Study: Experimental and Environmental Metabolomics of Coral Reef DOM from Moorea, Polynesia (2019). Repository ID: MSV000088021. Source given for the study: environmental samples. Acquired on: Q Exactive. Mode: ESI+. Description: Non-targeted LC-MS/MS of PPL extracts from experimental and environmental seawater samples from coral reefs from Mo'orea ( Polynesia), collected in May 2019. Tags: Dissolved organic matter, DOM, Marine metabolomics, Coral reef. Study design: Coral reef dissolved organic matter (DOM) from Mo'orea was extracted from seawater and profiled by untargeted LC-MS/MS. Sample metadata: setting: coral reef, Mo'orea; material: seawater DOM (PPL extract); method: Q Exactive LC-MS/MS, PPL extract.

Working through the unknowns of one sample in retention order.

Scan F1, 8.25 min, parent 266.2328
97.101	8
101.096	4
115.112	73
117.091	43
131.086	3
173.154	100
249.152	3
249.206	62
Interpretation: [M+NH4]+ of C13H28O4, probably Tri(propylene glycol) butyl ether, CCCCOCC(C)OCC(C)OCC(C)O. Class: Organooxygen compounds.
Fragment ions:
  m/z 97.101 C7H13+ (C6H19NO4 lost)
  m/z 101.096 C6H13O+ (C7H19NO3 lost)
  m/z 115.112 C7H15O+ (C6H17NO3 lost)
  m/z 117.091 C6H13O2+ (C7H19NO2 lost)
  m/z 173.154 C10H21O2+ (C3H11NO2 lost)
  m/z 249.206 C13H29O4+ (NH3 lost)
Ranked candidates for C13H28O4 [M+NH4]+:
  0.71 Tri(propylene glycol) butyl ether, CCCCOCC(C)OCC(C)OCC(C)O
  0.08 3-[3-(3-butoxypropoxy)propoxy]propan-1-ol, CCCCOCCCOCCCOCCCO
  0.21 something else

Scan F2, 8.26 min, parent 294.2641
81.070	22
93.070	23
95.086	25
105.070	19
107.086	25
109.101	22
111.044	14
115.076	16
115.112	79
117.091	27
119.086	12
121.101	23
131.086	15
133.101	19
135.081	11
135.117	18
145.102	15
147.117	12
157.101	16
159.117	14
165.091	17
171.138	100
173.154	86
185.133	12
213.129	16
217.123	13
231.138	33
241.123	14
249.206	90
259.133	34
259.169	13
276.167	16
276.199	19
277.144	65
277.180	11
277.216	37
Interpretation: C15H36NO4+; most likely C15H32O4 as [M+NH4]+. No structure assigned.

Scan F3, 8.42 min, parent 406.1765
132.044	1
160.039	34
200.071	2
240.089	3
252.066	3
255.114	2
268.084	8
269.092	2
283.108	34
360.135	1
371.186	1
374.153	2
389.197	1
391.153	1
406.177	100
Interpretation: C23H24N3O4+; most likely C23H23N3O4 as [M+H]+. No structure assigned.
Fragment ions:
  m/z 160.039 C9H6NO2+
  m/z 200.071 C12H10NO2+
  m/z 252.066 C15H10NO3+ (C8H14N2O lost)
  m/z 255.114 C15H15N2O2+ (C8H9NO2 lost)
  m/z 268.084 C15H12N2O3+•
  m/z 269.092 C15H13N2O3+ (C8H11NO lost)
  m/z 283.108 C16H15N2O3+ (C7H9NO lost)
  m/z 406.177 C23H24N3O4+ (precursor)

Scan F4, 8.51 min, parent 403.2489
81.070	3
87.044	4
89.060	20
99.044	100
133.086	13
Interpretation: Tentative formulas, best first: C24H35O5+ (86% of fragment height). If right, neutral C24H34O5, [M+H]+. Fragments with one fitting formula: 133.086 C6H13O3+, 99.044 C5H7O2+, 89.060 C4H9O2+.

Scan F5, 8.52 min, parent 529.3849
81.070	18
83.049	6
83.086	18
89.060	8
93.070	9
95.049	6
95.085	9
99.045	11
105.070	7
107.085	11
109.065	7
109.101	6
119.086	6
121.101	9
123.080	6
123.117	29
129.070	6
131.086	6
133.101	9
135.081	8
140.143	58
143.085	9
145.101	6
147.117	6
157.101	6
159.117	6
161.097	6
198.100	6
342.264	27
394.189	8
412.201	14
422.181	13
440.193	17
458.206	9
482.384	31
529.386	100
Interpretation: C28H53N2O7+; most likely C28H52N2O7 as [M+H]+. No structure assigned.
Fragment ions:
  m/z 81.070 C6H9+
  m/z 83.049 C5H7O+
  m/z 83.086 C6H11+
  m/z 93.070 C7H9+
  m/z 95.049 C6H7O+
  m/z 95.085 C7H11+
  m/z 99.045 C5H7O2+
  m/z 105.070 C8H9+
  m/z 107.085 C8H11+
  m/z 109.065 C7H9O+
  m/z 109.101 C8H13+
  m/z 119.086 C9H11+
  m/z 121.101 C9H13+
  m/z 123.080 C8H11O+
  m/z 123.117 C9H15+
  m/z 129.070 C10H9+
  m/z 131.086 C10H11+
  m/z 133.101 C10H13+
  m/z 135.081 C9H11O+
  m/z 140.143 C9H18N+
  m/z 143.085 C11H11+
  m/z 145.101 C11H13+
  m/z 147.117 C11H15+
  m/z 157.101 C12H13+
  m/z 159.117 C12H15+
  m/z 161.097 C11H13O+
  m/z 342.264 C19H36NO4+ (C9H17NO3 lost)
  m/z 529.386 C28H53N2O7+ (precursor)

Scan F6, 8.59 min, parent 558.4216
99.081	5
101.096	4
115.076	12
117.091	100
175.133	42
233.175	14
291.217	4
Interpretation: Tentatively PPG (9), CC(O)COC(C)COC(C)COC(C)COC(C)COC(C)COC(C)COC(C)COC(C)CO (C27H56O10, [M+NH4]+).
Fragment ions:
  m/z 99.081 C6H11O+
  m/z 115.076 C6H11O2+
  m/z 117.091 C6H13O2+
  m/z 175.133 C9H19O3+
  m/z 233.175 C12H25O4+
Ranked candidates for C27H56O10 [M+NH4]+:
  0.66 PPG (9), CC(O)COC(C)COC(C)COC(C)COC(C)COC(C)COC(C)COC(C)COC(C)CO
  0.34 something else

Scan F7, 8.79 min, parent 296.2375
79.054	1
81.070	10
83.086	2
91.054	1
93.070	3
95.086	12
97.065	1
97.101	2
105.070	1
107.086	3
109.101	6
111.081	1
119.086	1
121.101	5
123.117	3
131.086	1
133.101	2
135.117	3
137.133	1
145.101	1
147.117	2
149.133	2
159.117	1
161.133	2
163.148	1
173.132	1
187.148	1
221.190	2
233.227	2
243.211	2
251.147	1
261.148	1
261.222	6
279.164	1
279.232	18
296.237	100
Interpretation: Fragments with one fitting formula: 163.148 C12H19+, 161.133 C12H17+, 149.133 C11H17+, 147.117 C11H15+, 145.101 C11H13+, 137.133 C10H17+, 135.117 C10H15+, 133.101 C10H13+, 131.086 C10H11+, 123.117 C9H15+, 121.101 C9H13+, 119.086 C9H11+, 109.101 C8H13+, 107.086 C8H11+, 105.070 C8H9+, 97.101 C7H13+, 95.086 C7H11+, 93.070 C7H9+, 91.054 C7H7+, 83.086 C6H11+, 81.070 C6H9+, 79.054 C6H7+.

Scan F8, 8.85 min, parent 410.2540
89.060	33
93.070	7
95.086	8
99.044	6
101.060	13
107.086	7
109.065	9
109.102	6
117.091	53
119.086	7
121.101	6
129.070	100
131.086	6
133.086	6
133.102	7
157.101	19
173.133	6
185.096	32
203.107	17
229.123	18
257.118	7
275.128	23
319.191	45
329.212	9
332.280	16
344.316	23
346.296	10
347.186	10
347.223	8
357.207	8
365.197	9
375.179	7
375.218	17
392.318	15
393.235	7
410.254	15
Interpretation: C22H36NO6+; most likely C22H32O6 as [M+NH4]+. No structure assigned.
Fragment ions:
  m/z 93.070 C7H9+
  m/z 95.086 C7H11+
  m/z 99.044 C5H7O2+
  m/z 101.060 C5H9O2+
  m/z 107.086 C8H11+
  m/z 109.065 C7H9O+
  m/z 109.102 C8H13+
  m/z 117.091 C6H13O2+
  m/z 119.086 C9H11+
  m/z 121.101 C9H13+
  m/z 129.070 C10H9+
  m/z 131.086 C10H11+
  m/z 133.102 C10H13+
  m/z 157.101 C12H13+
  m/z 173.133 C13H17+
  m/z 185.096 C13H13O+
  m/z 203.107 C13H15O2+
  m/z 319.191 C19H27O4+ (C3H9NO2 lost)
  m/z 329.212 C21H29O3+ (CH7NO3 lost)
  m/z 347.186 C20H27O5+ (C2H9NO lost)
  m/z 347.223 C21H31O4+ (CH5NO2 lost)
  m/z 357.207 C22H29O4+ (2 H2O + NH3 lost)
  m/z 365.197 C20H29O6+ (C2H7N lost)
  m/z 375.218 C22H31O5+ (H2O + NH3 lost)
  m/z 410.254 C22H36NO6+ (precursor)

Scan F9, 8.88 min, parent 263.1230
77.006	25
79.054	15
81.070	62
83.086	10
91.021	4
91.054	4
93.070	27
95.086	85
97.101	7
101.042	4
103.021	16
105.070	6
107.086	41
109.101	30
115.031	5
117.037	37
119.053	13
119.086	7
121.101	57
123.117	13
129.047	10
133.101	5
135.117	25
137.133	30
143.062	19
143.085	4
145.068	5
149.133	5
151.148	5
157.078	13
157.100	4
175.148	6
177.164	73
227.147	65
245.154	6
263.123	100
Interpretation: Best ion formula, uncertain: C13H24ClOS+.
Fragment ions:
  m/z 77.006 C2H5OS+ (C11H19Cl lost)
  m/z 79.054 C6H7+ (C7H17ClOS lost)
  m/z 81.070 C6H9+ (C7H15ClOS lost)
  m/z 83.086 C6H11+ (C7H13ClOS lost)
  m/z 91.021 C3H7OS+ (C10H17Cl lost)
  m/z 91.054 C7H7+ (C6H17ClOS lost)
  m/z 93.070 C7H9+ (C6H15ClOS lost)
  m/z 95.086 C7H11+ (C6H13ClOS lost)
  m/z 97.101 C7H13+ (C6H11ClOS lost)
  m/z 101.042 C5H9S+ (C8H15ClO lost)
  m/z 103.021 C4H7OS+ (C9H17Cl lost)
  m/z 105.070 C8H9+ (C5H15ClOS lost)
  m/z 107.086 C8H11+ (C5H13ClOS lost)
  m/z 109.101 C8H13+ (C5H11ClOS lost)
  m/z 115.031 C6H8Cl+ (C7H16OS lost)
  m/z 117.037 C5H9OS+ (C8H15Cl lost)
  m/z 119.053 C5H11OS+ (C8H13Cl lost)
  m/z 119.086 C9H11+ (C4H13ClOS lost)
  m/z 121.101 C9H13+ (C4H11ClOS lost)
  m/z 123.117 C9H15+ (C4H9ClOS lost)
  m/z 129.047 C7H10Cl+ (C6H14OS lost)
  m/z 133.101 C10H13+ (C3H11ClOS lost)
  m/z 135.117 C10H15+ (C3H9ClOS lost)
  m/z 137.133 C10H17+ (C3H7ClOS lost)
  m/z 143.062 C8H12Cl+ (C5H12OS lost)
  m/z 149.133 C11H17+ (C2H7ClOS lost)
  m/z 151.148 C11H19+ (C2H5ClOS lost)
  m/z 157.078 C9H14Cl+ (C4H10OS lost)
  m/z 175.148 C13H19+ (H5ClOS lost)
  m/z 177.164 C13H21+ (H3ClOS lost)
  m/z 227.147 C13H23OS+ (HCl lost)
  m/z 263.123 C13H24ClOS+ (precursor)

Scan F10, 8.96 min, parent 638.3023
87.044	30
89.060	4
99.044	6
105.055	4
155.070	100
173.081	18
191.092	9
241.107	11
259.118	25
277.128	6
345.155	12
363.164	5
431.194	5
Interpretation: [M+NH4]+ of C28H44O15, probably CC(O)CC(=O)OC(C)CC(=O)OC(C)CC(=O)OC(C)CC(=O)OC(C)CC(=O)OC(C)CC(=O)OC(C)CC(=O)O.
Fragment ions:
  m/z 87.044 C4H7O2+
  m/z 99.044 C5H7O2+
  m/z 155.070 C8H11O3+
  m/z 173.081 C8H13O4+
  m/z 191.092 C8H15O5+
  m/z 241.107 C12H17O5+
  m/z 259.118 C12H19O6+
  m/z 277.128 C12H21O7+
  m/z 345.155 C16H25O8+
Ranked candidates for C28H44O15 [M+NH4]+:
  0.74 CC(O)CC(=O)OC(C)CC(=O)OC(C)CC(=O)OC(C)CC(=O)OC(C)CC(=O)OC(C)CC(=O)OC(C)CC(=O)O
  0.26 something else

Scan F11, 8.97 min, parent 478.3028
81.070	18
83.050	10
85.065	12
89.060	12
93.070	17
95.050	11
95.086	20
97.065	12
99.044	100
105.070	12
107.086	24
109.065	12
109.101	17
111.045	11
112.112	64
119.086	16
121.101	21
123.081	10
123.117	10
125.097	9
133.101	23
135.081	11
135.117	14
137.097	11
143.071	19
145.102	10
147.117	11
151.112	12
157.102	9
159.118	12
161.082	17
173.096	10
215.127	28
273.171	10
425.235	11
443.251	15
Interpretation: Best ion formula, uncertain: C23H44NO9+.
Fragment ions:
  m/z 81.070 C6H9+
  m/z 83.050 C5H7O+
  m/z 85.065 C5H9O+
  m/z 89.060 C4H9O2+
  m/z 93.070 C7H9+
  m/z 95.050 C6H7O+
  m/z 95.086 C7H11+
  m/z 97.065 C6H9O+
  m/z 99.044 C5H7O2+
  m/z 105.070 C8H9+
  m/z 107.086 C8H11+
  m/z 109.065 C7H9O+
  m/z 109.101 C8H13+
  m/z 111.045 C6H7O2+
  m/z 119.086 C9H11+
  m/z 121.101 C9H13+
  m/z 123.081 C8H11O+
  m/z 123.117 C9H15+
  m/z 125.097 C8H13O+
  m/z 133.101 C10H13+
  m/z 135.081 C9H11O+
  m/z 135.117 C10H15+
  m/z 137.097 C9H13O+
  m/z 143.071 C7H11O3+
  m/z 145.102 C11H13+
  m/z 147.117 C11H15+
  m/z 151.112 C10H15O+
  m/z 157.102 C12H13+
  m/z 159.118 C12H15+
  m/z 161.082 C7H13O4+
  m/z 173.096 C12H13O+
  m/z 215.127 C11H19O4+
  m/z 273.171 C14H25O5+

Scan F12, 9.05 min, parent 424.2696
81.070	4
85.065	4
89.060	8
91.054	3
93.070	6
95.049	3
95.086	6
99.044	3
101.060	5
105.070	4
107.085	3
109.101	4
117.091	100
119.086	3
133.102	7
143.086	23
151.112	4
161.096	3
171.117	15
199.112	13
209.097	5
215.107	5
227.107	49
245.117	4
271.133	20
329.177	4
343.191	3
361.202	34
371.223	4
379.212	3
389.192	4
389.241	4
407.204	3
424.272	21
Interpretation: C23H38NO6+; most likely C23H34O6 as [M+NH4]+. No structure assigned.
Fragment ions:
  m/z 81.070 C6H9+
  m/z 93.070 C7H9+
  m/z 95.086 C7H11+
  m/z 101.060 C5H9O2+
  m/z 117.091 C6H13O2+
  m/z 133.102 C10H13+
  m/z 143.086 C11H11+
  m/z 171.117 C13H15+
  m/z 199.112 C14H15O+
  m/z 209.097 C15H13O+
  m/z 215.107 C14H15O2+
  m/z 227.107 C15H15O2+ (C8H23NO4 lost)
  m/z 361.202 C21H29O5+ (C2H9NO lost)
  m/z 371.223 C23H31O4+ (2 H2O + NH3 lost)
  m/z 424.272 C23H38NO6+ (precursor)

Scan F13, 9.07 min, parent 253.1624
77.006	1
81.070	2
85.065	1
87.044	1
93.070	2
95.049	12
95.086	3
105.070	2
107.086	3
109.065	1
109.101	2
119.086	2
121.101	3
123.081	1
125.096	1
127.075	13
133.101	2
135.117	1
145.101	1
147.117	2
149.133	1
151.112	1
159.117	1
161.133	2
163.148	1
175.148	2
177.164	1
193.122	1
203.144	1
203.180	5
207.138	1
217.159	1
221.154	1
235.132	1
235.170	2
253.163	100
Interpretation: Best ion formula, uncertain: C15H25OS+. This ion alone may not settle the call.
Fragment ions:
  m/z 77.006 C2H5OS+ (C13H20 lost)
  m/z 81.070 C6H9+ (C9H16OS lost)
  m/z 85.065 C5H9O+ (C10H16S lost)
  m/z 93.070 C7H9+ (C8H16OS lost)
  m/z 95.049 C6H7O+ (C9H18S lost)
  m/z 95.086 C7H11+ (C8H14OS lost)
  m/z 105.070 C8H9+ (C7H16OS lost)
  m/z 107.086 C8H11+ (C7H14OS lost)
  m/z 109.065 C7H9O+ (C8H16S lost)
  m/z 109.101 C8H13+ (C7H12OS lost)
  m/z 119.086 C9H11+ (C6H14OS lost)
  m/z 121.101 C9H13+ (C6H12OS lost)
  m/z 123.081 C8H11O+ (C7H14S lost)
  m/z 125.096 C8H13O+ (C7H12S lost)
  m/z 133.101 C10H13+ (C5H12OS lost)
  m/z 135.117 C10H15+ (C5H10OS lost)
  m/z 145.101 C11H13+ (C4H12OS lost)
  m/z 147.117 C11H15+ (C4H10OS lost)
  m/z 149.133 C11H17+ (C4H8OS lost)
  m/z 151.112 C10H15O+ (C5H10S lost)
  m/z 159.117 C12H15+ (C3H10OS lost)
  m/z 161.133 C12H17+ (C3H8OS lost)
  m/z 163.148 C12H19+ (C3H6OS lost)
  m/z 175.148 C13H19+ (C2H6OS lost)
  m/z 177.164 C13H21+ (C2H4OS lost)
  m/z 203.144 C14H19O+ (CH6S lost)
  m/z 203.180 C15H23+ (H2OS lost)
  m/z 217.159 C15H21O+ (H4S lost)
  m/z 253.163 C15H25OS+ (precursor)

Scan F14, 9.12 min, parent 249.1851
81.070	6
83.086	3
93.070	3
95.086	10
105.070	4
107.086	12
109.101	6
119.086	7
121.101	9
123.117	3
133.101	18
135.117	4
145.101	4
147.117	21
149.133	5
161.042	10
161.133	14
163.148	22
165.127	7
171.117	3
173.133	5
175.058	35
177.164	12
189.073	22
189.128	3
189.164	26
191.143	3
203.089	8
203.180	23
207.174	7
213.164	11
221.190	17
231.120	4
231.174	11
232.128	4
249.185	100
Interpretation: Ion formula C16H25O2+; adduct and structure open.
Fragment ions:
  m/z 81.070 C6H9+ (C10H16O2 lost)
  m/z 83.086 C6H11+ (C10H14O2 lost)
  m/z 93.070 C7H9+ (C9H16O2 lost)
  m/z 95.086 C7H11+ (C9H14O2 lost)
  m/z 105.070 C8H9+ (C8H16O2 lost)
  m/z 107.086 C8H11+ (C8H14O2 lost)
  m/z 109.101 C8H13+ (C8H12O2 lost)
  m/z 119.086 C9H11+ (C7H14O2 lost)
  m/z 121.101 C9H13+ (C7H12O2 lost)
  m/z 123.117 C9H15+ (C7H10O2 lost)
  m/z 133.101 C10H13+ (C6H12O2 lost)
  m/z 135.117 C10H15+ (C6H10O2 lost)
  m/z 145.101 C11H13+ (C5H12O2 lost)
  m/z 147.117 C11H15+ (C5H10O2 lost)
  m/z 149.133 C11H17+ (C5H8O2 lost)
  m/z 161.133 C12H17+ (C4H8O2 lost)
  m/z 163.148 C12H19+ (C4H6O2 lost)
  m/z 165.127 C11H17O+ (C5H8O lost)
  m/z 171.117 C13H15+ (C3H10O2 lost)
  m/z 173.133 C13H17+ (C3H8O2 lost)
  m/z 177.164 C13H21+ (C3H4O2 lost)
  m/z 189.128 C13H17O+ (C3H8O lost)
  m/z 189.164 C14H21+ (C2H4O2 lost)
  m/z 191.143 C13H19O+ (C3H6O lost)
  m/z 203.180 C15H23+ (CH2O2 lost)
  m/z 207.174 C14H23O+ (C2H2O lost)
  m/z 213.164 C16H21+ (2 H2O lost)
  m/z 221.190 C15H25O+ (CO lost)
  m/z 231.174 C16H23O+ (H2O lost)
  m/z 249.185 C16H25O2+ (precursor)

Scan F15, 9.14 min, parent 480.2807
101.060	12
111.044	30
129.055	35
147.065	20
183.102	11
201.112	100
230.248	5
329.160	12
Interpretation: Tentatively O=C(CCCCC(=O)OCCCCOC(=O)CCC(=O)OCCCCO)OCCCCO or a related isomer (C22H38O10, [M+NH4]+).
Fragment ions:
  m/z 101.060 C5H9O2+
  m/z 111.044 C6H7O2+
  m/z 129.055 C6H9O3+
  m/z 147.065 C6H11O4+
  m/z 183.102 C10H15O3+
  m/z 201.112 C10H17O4+
  m/z 230.248 C14H32NO+

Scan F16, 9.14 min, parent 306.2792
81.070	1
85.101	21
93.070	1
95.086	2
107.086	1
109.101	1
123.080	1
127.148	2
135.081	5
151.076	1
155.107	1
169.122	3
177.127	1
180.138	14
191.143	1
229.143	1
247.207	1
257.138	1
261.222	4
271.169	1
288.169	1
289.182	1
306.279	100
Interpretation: C20H36NO+; most likely C20H35NO as [M+H]+. No structure assigned. Class: Benzene and substituted derivatives.
Fragment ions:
  m/z 81.070 C6H9+
  m/z 85.101 C6H13+
  m/z 95.086 C7H11+
  m/z 109.101 C8H13+ (C12H23NO lost)
  m/z 127.148 C9H19+ (C11H17NO lost)
  m/z 135.081 C9H11O+ (C11H25N lost)
  m/z 177.127 C12H17O+ (C8H19N lost)
  m/z 180.138 C11H18NO+ (C9H18 lost)
  m/z 191.143 C13H19O+ (C7H17N lost)
  m/z 261.222 C18H29O+ (C2H7N lost)
  m/z 306.279 C20H36NO+ (precursor)
